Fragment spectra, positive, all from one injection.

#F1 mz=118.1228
m/z:55.055 | int:93 | label:C4H7+ loss of C2H9NO
m/z:58.066 | int:24
m/z:70.066 | int:28
m/z:72.081 | int:1000 | label:C4H10N+ loss of C2H6O
m/z:73.085 | int:60
m/z:100.076 | int:22
m/z:100.112 | int:54 | label:C6H14N+ loss of H2O
m/z:101.060 | int:53
m/z:118.123 | int:135 | label:precursor
What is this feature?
[M+H]+ of C6H15NO; best candidate, uncertain: N,N-Diethylethanolamine, CCN(CC)CCO. Likely class: Organonitrogen compounds. Confidence 0.62. The spectrum may be mixed. It comes off at 20.8 min. Energy setting: 30.
Ranked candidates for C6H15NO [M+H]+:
- 0.62 N,N-Diethylethanolamine, CCN(CC)CCO
- 0.38 not listed

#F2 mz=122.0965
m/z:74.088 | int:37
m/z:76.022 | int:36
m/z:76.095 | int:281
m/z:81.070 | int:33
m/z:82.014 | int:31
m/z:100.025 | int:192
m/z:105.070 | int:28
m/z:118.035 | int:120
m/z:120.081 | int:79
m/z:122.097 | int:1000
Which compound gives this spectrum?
Ion formula probably C8H12N+. This ion alone may not settle the call. It comes off at 20.8 min. Energy setting: 30.

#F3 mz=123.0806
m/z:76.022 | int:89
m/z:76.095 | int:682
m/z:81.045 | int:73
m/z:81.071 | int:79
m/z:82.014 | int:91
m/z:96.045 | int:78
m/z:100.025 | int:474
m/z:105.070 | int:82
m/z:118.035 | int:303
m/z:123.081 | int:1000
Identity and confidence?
Ion formula probably C8H11O+. The spectrum may be mixed. It comes off at 20.8 min. Energy setting: 30.

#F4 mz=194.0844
m/z:59.050 | int:16
m/z:71.074 | int:22
m/z:72.081 | int:497 | label:C4H10N+
m/z:73.085 | int:21
m/z:123.011 | int:176 | label:C3H7O3S+ loss of C4H9N
m/z:135.044 | int:24
m/z:141.021 | int:15
m/z:146.027 | int:14
m/z:147.080 | int:21
m/z:194.084 | int:1000 | label:precursor
Identity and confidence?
Ion formula probably C7H16NO3S+. Confidence 0.77. It comes off at 20.8 min. Energy setting: 30.

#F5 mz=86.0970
m/z:56.050 | int:153 | label:C3H6N+ loss of C2H6
m/z:57.034 | int:100
m/z:57.058 | int:102
m/z:58.066 | int:241 | label:C3H8N+ loss of C2H4
m/z:68.050 | int:157
m/z:69.071 | int:556 | label:C5H9+ loss of NH3
m/z:70.066 | int:317 | label:C4H8N+ loss of CH4
m/z:84.045 | int:205
m/z:84.081 | int:484
m/z:86.097 | int:1000 | label:precursor
Identity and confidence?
Likely formula C5H11N ([M+H]+, ion C5H12N+). Confidence 0.76. It comes off at 20.8 min. Energy setting: 30.
Ranked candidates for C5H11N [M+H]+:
- 0.19 Piperidine, C1CCNCC1
- 0.06 Cyclopentylamine, NC1CCCC1
- 0.75 not listed

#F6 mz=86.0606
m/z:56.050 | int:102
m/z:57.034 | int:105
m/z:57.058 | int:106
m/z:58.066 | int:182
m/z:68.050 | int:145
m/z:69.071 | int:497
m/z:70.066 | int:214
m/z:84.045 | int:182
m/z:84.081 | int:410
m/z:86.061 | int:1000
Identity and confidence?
Mass differences fit CO to 58.066. Low-mass fragments fit 84.045 C4H6NO+. Often a marker: 84.045 (glutamate or glutamine fragment); isomers are possible. Formula: undetermined. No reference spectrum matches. The spectrum may be mixed. It comes off at 20.9 min. Energy setting: 30.

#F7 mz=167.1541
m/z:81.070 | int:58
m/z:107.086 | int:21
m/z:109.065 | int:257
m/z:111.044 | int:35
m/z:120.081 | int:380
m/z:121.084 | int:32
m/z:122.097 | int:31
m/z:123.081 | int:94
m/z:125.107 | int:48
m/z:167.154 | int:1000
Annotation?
Ion formula C10H19N2+; adduct and structure open. This ion alone may not settle the call. It comes off at 20.9 min. Energy setting: 30.

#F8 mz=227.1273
m/z:99.092 | int:404
m/z:109.065 | int:459 | label:C7H9O+
m/z:112.112 | int:283
m/z:121.101 | int:312 | label:C9H13+
m/z:123.081 | int:1000 | label:C8H11O+
m/z:129.139 | int:371
m/z:141.000 | int:296
m/z:149.096 | int:359 | label:C10H13O+ loss of C2H6O3
m/z:169.086 | int:549 | label:C9H13O3+ loss of C3H6O
m/z:225.132 | int:250
Identity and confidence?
Ion formula probably C12H19O4+. Confidence 0.84. It comes off at 20.9 min. Energy setting: 30.

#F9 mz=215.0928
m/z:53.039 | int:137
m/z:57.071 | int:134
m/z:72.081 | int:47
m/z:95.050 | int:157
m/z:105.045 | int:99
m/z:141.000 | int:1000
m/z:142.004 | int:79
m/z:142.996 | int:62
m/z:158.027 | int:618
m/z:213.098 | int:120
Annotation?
Mass differences fit C6H10O5 to 53.039. Low-mass fragments fit 105.045 C6H5N2+, 95.050 C6H7O+. Formula: undetermined. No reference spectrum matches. It comes off at 20.9 min. Energy setting: 30.

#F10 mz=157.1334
m/z:53.039 | int:196 | label:C4H5+
m/z:70.066 | int:133 | label:C4H8N+ loss of C4H9NO
m/z:72.081 | int:249 | label:C4H10N+ loss of C4H7NO
m/z:95.050 | int:305
m/z:96.081 | int:87 | label:C6H10N+ loss of C2H7NO
m/z:105.045 | int:186
m/z:113.108 | int:1000 | label:C6H13N2+ loss of C2H4O
m/z:114.092 | int:94 | label:C6H12NO+ loss of C2H5N
m/z:141.000 | int:505
m/z:157.133 | int:97 | label:precursor
Best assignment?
Likely formula C8H16N2O ([M+H]+, ion C8H17N2O+). Confidence 0.77. It comes off at 20.9 min. Energy setting: 30.

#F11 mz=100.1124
m/z:55.055 | int:422 | label:C4H7+ loss of C2H7N
m/z:56.050 | int:701 | label:C3H6N+ loss of C3H8
m/z:58.066 | int:679 | label:C3H8N+ loss of C3H6
m/z:72.045 | int:75
m/z:72.081 | int:313 | label:C4H10N+ loss of C2H4
m/z:82.066 | int:343
m/z:83.086 | int:79 | label:C6H11+ loss of NH3
m/z:97.008 | int:67
m/z:98.097 | int:109
m/z:100.112 | int:1000 | label:precursor
What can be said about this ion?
Ion formula probably C6H14N+. This ion alone may not settle the call. Confidence 0.86. The spectrum may be mixed. It comes off at 20.9 min. Energy setting: 30.

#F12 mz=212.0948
m/z:53.039 | int:7 | label:C4H5+
m/z:57.071 | int:10 | label:C4H9+
m/z:72.081 | int:16 | label:C4H10N+
m/z:90.092 | int:52 | label:C4H12NO+
m/z:95.050 | int:8 | label:C6H7O+
m/z:123.011 | int:23 | label:C3H7O3S+ loss of C4H11NO
m/z:141.000 | int:69
m/z:158.027 | int:39
m/z:168.069 | int:14 | label:C5H14NO3S+ loss of C2H4O
m/z:212.095 | int:1000 | label:precursor
What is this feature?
Ion formula probably C7H18NO4S+. Likely class: Organic sulfonic acids and derivatives. Confidence 0.78. It comes off at 20.9 min. Energy setting: 30.
Ranked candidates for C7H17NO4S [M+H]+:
- 0.40 C[N+](C)(CCO)CCCS(=O)(=O)[O-]
- 0.03 CCN(CCO)CCCS(=O)(=O)O (in silico)
- 0.57 not listed

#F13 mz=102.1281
m/z:55.055 | int:6
m/z:56.050 | int:12
m/z:58.066 | int:42 | label:C3H8N+ loss of C3H8
m/z:72.081 | int:17 | label:C4H10N+ loss of C2H6
m/z:74.097 | int:101 | label:C4H12N+ loss of C2H4
m/z:82.066 | int:7
m/z:97.008 | int:15
m/z:100.076 | int:160
m/z:100.112 | int:11
m/z:102.128 | int:1000 | label:precursor
Annotation?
Ion formula probably C6H16N+. Confidence 0.51. It comes off at 20.9 min. Energy setting: 30.
Ranked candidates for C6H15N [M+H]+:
- 0.30 Triethylamine, CCN(CC)CC
- 0.70 not listed

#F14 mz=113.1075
m/z:56.050 | int:53 | label:C3H6N+ loss of C3H7N
m/z:58.066 | int:131 | label:C3H8N+ loss of C3H5N
m/z:68.050 | int:78 | label:C4H6N+ loss of C2H7N
m/z:70.066 | int:1000 | label:C4H8N+ loss of C2H5N
m/z:71.069 | int:59
m/z:72.081 | int:219 | label:C4H10N+ loss of C2H3N
m/z:96.081 | int:742 | label:C6H10N+ loss of NH3
m/z:111.081 | int:80
m/z:111.092 | int:458
m/z:113.107 | int:641 | label:precursor
Best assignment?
Likely formula C6H12N2 ([M+H]+, ion C6H13N2+). Confidence 0.87. It comes off at 20.9 min. Energy setting: 30.

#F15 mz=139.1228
m/z:53.039 | int:26 | label:C4H5+ loss of C4H10N2
m/z:70.066 | int:20 | label:C4H8N+ loss of C4H7N
m/z:91.114 | int:22
m/z:95.050 | int:45
m/z:97.076 | int:59 | label:C5H9N2+ loss of C3H6
m/z:98.097 | int:62 | label:C6H12N+ loss of C2H3N
m/z:111.092 | int:48 | label:C6H11N2+ loss of C2H4
m/z:123.055 | int:33
m/z:123.067 | int:23
m/z:139.123 | int:1000 | label:precursor
Identity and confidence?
Ion formula probably C8H15N2+. Confidence 0.83. It comes off at 21.0 min. Energy setting: 30.

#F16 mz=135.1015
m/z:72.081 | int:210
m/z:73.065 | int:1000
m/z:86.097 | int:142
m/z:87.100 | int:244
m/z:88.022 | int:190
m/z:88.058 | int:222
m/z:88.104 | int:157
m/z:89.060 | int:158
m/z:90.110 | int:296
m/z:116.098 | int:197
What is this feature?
Mass differences fit C2H6O to 89.060. Low-mass fragments fit 89.060 C4H9O2+, 86.097 C5H12N+, 73.065 C4H9O+, 72.081 C4H10N+. Often a marker: 89.060 (polyethylene glycol unit); isomers are possible. Formula: undetermined. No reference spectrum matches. It comes off at 21.0 min. Energy setting: 30.

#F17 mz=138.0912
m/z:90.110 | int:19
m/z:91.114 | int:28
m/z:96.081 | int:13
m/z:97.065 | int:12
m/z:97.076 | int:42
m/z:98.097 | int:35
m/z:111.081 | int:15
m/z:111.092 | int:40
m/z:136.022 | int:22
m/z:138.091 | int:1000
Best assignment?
Ion formula C8H12NO+; adduct and structure open. It comes off at 21.0 min. Energy setting: 30.

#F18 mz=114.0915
m/z:55.055 | int:125 | label:C4H7+ loss of C2H5NO
m/z:58.066 | int:96 | label:C3H8N+ loss of C3H4O
m/z:68.050 | int:57 | label:C4H6N+ loss of C2H6O
m/z:69.071 | int:48 | label:C5H9+ loss of CH3NO
m/z:70.066 | int:634 | label:C4H8N+ loss of C2H4O
m/z:72.081 | int:1000 | label:C4H10N+ loss of C2H2O
m/z:96.081 | int:421 | label:C6H10N+ loss of H2O
m/z:97.065 | int:59 | label:C6H9O+ loss of NH3
m/z:98.097 | int:57
m/z:114.091 | int:426 | label:precursor
Best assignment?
Likely formula C6H11NO ([M+H]+, ion C6H12NO+). Confidence 0.75. It comes off at 21.0 min. Energy setting: 30.

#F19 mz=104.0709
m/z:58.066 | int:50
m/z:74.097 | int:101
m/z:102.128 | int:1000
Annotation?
Ion formula probably C4H10NO2+. Much of the strong signal is not assigned to this ion. It comes off at 21.0 min. Energy setting: 30.

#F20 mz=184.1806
m/z:72.081 | int:729 | label:C4H10N+
m/z:74.097 | int:528 | label:C4H12N+
m/z:113.108 | int:1000 | label:C6H13N2+ loss of C4H9N
m/z:139.123 | int:434 | label:C8H15N2+ loss of C2H7N
m/z:141.139 | int:707 | label:C8H17N2+ loss of C2H5N
m/z:166.071 | int:300
m/z:167.075 | int:519
m/z:168.078 | int:675
m/z:169.081 | int:470
m/z:184.181 | int:242 | label:precursor
Annotation?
Likely formula C10H21N3 ([M+H]+, ion C10H22N3+). Confidence 0.72. It comes off at 21.0 min. Energy setting: 30.

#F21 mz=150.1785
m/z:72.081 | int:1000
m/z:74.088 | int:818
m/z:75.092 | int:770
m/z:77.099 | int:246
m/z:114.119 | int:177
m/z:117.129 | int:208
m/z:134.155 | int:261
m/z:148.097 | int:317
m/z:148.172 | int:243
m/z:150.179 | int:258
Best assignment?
Formula: undetermined. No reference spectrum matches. It comes off at 21.0 min. Energy setting: 30.

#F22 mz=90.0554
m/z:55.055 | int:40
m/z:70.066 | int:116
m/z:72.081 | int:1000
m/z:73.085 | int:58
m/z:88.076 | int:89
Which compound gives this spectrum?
Formula: undetermined. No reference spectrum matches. It comes off at 21.0 min. Energy setting: 30.

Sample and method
Organism: Mus musculus gut microbiota
Acquired on: Thermo Q Exactive Orbitrap
Treatment: 13C-inulin
Material: culture medium of fecal microbiota
Method: HILIC positive mode
Time: 24 h
Dose: 4 g/L
Sample metadata: matrix: Media
Data set: Analysis of metabolites in gut microbioal culture media and microbial cells
